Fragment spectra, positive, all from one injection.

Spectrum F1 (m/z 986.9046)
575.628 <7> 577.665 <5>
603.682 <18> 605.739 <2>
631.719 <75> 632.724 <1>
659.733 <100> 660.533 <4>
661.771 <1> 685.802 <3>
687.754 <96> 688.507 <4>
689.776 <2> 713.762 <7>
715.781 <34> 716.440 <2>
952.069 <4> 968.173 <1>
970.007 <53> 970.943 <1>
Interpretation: Ion formula probably C63H120NO6+. Retention 4364 s.

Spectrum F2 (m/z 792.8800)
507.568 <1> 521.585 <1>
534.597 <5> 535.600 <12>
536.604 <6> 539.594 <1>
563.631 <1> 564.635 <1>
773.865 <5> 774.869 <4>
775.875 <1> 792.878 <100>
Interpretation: Ion formula probably C54H112NO+. The selected precursor is its M+2 isotope peak. Retention 4339 s.

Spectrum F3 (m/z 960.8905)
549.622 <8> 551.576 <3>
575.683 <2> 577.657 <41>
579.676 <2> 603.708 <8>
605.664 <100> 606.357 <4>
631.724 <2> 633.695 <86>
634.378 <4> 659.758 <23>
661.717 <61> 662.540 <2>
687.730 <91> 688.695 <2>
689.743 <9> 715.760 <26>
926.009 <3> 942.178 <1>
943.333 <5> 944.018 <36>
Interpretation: Ion formula probably C61H118NO6+. Retention 4362 s.

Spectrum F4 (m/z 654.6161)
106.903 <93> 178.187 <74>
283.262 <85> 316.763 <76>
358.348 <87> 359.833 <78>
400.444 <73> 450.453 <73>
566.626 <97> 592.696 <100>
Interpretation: Ion formula probably C44H80NO2+. A better scan would help confirm this. Retention 4339 s.

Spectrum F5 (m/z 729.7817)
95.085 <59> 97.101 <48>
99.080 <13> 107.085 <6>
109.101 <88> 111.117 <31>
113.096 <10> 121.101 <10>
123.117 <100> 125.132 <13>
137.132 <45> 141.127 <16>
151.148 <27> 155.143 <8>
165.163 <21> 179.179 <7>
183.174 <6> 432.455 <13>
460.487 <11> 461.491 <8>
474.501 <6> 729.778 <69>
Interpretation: Candidate ion formulas, none certain: C51H101O+, score 0.67. The first would be C51H100O as [M+H]+. Assuming C51H101O+: fragment formulas: 183.174 C12H23O+, 179.179 C13H23+, 165.163 C12H21+, 155.143 C10H19O+, 151.148 C11H19+, 141.127 C9H17O+, 137.132 C10H17+, 125.132 C9H17+, 123.117 C9H15+, 121.101 C9H13+, 113.096 C7H13O+, 111.117 C8H15+, 109.101 C8H13+, 107.085 C8H11+, 99.080 C6H11O+, 97.101 C7H13+, 95.085 C7H11+. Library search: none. Retention 4336 s.

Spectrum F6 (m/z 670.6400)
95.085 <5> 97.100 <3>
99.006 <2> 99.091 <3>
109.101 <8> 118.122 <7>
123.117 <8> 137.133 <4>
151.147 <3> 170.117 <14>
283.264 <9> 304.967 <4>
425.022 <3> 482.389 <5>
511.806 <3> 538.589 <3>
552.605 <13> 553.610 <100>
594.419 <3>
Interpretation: Reads as inorganic or metal-containing ion. A better scan would help confirm this. Confidence 0.50. Retention 4353 s.

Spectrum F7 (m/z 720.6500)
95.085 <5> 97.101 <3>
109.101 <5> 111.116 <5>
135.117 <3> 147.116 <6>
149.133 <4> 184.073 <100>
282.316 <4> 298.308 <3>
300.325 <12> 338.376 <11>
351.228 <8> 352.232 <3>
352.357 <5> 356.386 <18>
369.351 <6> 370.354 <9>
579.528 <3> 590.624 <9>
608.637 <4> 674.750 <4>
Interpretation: Low-mass fragments fit 147.116 C11H15+, 111.116 C8H15+. Formula: undetermined. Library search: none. Retention 4341 s.

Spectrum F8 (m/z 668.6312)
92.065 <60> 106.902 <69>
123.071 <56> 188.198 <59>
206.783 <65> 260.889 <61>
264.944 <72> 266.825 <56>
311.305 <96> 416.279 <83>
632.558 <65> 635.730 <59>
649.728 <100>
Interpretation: Composition C45H82NO2+; not identified further. A better scan would help confirm this. Retention 4376 s.

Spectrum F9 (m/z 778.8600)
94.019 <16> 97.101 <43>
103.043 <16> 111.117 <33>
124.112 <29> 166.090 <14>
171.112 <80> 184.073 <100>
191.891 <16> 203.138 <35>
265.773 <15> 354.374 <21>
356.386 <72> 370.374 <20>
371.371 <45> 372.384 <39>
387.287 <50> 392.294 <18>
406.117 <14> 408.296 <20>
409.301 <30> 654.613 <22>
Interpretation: Low-mass fragments fit 124.112 C8H14N+, 111.117 C8H15+, 97.101 C7H13+. Formula: undetermined. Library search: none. Retention 4348 s.

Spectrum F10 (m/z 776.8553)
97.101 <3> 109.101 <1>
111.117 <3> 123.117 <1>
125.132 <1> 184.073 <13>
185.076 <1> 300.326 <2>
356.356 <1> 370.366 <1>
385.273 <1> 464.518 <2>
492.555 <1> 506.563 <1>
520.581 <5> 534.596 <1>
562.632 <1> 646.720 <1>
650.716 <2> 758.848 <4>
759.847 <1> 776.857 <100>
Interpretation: Precursor loses H2O to 758.848. Low-mass fragments fit 125.132 C9H17+, 111.117 C8H15+, 109.101 C8H13+, 97.101 C7H13+. Formula: undetermined. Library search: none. Retention 4335 s.

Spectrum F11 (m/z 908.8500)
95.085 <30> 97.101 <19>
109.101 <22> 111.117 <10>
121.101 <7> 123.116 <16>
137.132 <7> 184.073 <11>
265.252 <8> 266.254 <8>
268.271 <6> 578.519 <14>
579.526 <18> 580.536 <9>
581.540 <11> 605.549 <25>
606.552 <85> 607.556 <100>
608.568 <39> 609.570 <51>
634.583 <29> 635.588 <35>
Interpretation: Low-mass fragments fit 137.132 C10H17+, 123.116 C9H15+, 121.101 C9H13+, 111.117 C8H15+, 109.101 C8H13+, 97.101 C7H13+, 95.085 C7H11+. Formula: undetermined. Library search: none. Retention 4333 s.

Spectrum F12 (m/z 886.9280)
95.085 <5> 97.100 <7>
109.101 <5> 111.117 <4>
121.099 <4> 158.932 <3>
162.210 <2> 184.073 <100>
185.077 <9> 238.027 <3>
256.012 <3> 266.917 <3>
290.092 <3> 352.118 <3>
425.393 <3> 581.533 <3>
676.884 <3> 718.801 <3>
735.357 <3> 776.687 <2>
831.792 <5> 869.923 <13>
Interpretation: Low-mass fragments fit 109.101 C8H13+, 97.100 C7H13+. Formula: undetermined. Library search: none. Retention 4343 s.

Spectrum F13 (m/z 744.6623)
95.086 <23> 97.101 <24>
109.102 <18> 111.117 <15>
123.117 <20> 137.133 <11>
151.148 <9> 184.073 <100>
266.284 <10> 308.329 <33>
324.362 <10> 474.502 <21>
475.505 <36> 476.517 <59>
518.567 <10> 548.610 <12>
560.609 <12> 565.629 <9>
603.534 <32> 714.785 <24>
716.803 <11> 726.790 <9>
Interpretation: Low-mass fragments fit 151.148 C11H19+, 137.133 C10H17+, 123.117 C9H15+, 111.117 C8H15+, 109.102 C8H13+, 97.101 C7H13+, 95.086 C7H11+. Formula: undetermined. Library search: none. Retention 4339 s.

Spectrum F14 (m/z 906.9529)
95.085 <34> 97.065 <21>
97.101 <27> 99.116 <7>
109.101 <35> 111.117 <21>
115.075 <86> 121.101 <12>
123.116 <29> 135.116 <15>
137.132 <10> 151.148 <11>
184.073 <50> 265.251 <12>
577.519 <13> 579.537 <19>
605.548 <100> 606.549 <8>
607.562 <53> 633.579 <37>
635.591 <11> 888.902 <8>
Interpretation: Low-mass fragments fit 151.148 C11H19+, 137.132 C10H17+, 135.116 C10H15+, 123.116 C9H15+, 121.101 C9H13+, 111.117 C8H15+, 109.101 C8H13+, 99.116 C7H15+, 97.101 C7H13+, 97.065 C6H9O+, 95.085 C7H11+. Formula: undetermined. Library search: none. Retention 4352 s.

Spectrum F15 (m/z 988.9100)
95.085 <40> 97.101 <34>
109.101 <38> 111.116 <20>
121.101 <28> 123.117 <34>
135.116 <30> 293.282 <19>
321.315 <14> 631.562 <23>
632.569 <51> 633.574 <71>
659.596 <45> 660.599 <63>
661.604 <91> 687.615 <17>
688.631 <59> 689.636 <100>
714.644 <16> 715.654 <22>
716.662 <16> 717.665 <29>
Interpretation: Ion formula probably C63H120NO6+. The selected precursor is its M+2 isotope peak. Confidence 0.57. Retention 4374 s.

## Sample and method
Organism: Homo sapiens
Mass spectrometer: LTQ Orbitrap Velos
Study design: Lipidomics of primary human lung fibroblasts infected with recombinant MERS coronavirus (icMERS-CoV) or mock-infected, sampled over a 0 to 48 h time course. The design aims to capture host lipid responses to infection.
Sample: time: 48 h; material: primary lung fibroblasts; treatment: mock infection (control); method: lipidomics LC-MS/MS, HSST3 column, positive mode
Title: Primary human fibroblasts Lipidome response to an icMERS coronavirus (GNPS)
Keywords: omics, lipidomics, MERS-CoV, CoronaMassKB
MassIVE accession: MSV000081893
